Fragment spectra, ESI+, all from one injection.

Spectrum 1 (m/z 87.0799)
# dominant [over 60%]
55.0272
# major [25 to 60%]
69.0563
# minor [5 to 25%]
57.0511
Ion formula C5H11O+; adduct and structure open. A better scan would help confirm this. Some main peaks are unassigned, so the spectrum may be mixed. tR 13.8 min.

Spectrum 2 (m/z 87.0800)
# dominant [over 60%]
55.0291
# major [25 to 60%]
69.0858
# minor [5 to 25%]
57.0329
Ion formula C5H11O+; adduct and structure open. A better scan would help confirm this. Some main peaks are unassigned, so the spectrum may be mixed. tR 13.8 min.

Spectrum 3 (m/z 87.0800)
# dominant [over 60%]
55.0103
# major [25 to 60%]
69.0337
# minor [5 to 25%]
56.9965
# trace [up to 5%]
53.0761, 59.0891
Ion formula probably C5H11O+. A better scan would help confirm this. Some main peaks are unassigned, so the spectrum may be mixed. tR 13.9 min.

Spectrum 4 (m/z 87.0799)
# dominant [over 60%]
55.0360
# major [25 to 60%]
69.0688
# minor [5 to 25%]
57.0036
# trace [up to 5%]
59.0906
Ion formula C5H11O+; adduct and structure open. A better scan would help confirm this. Some main peaks are unassigned, so the spectrum may be mixed. tR 13.8 min.

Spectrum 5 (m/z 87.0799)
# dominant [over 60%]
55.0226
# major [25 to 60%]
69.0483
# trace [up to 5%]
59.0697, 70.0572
Ion formula probably C5H11O+. A better scan would help confirm this. Some main peaks are unassigned, so the spectrum may be mixed. tR 13.8 min.

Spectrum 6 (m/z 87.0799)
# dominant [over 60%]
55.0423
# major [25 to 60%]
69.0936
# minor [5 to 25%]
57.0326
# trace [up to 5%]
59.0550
Ion formula C5H11O+; adduct and structure open. A better scan would help confirm this. Some main peaks are unassigned, so the spectrum may be mixed. tR 13.8 min.

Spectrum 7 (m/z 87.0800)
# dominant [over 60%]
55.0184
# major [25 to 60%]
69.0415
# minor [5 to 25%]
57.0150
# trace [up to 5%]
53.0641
Ion formula probably C5H11O+. Some main peaks are unassigned, so the spectrum may be mixed. tR 13.9 min.

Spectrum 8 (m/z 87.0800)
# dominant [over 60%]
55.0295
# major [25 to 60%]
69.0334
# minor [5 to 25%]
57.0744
Ion formula probably C5H11O+. Some main peaks are unassigned, so the spectrum may be mixed. tR 13.9 min.

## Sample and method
Organism: Homo sapiens
MS platform: LTQ Orbitrap Velos (Thermo Scientific)
Material: maternal plasma
Project: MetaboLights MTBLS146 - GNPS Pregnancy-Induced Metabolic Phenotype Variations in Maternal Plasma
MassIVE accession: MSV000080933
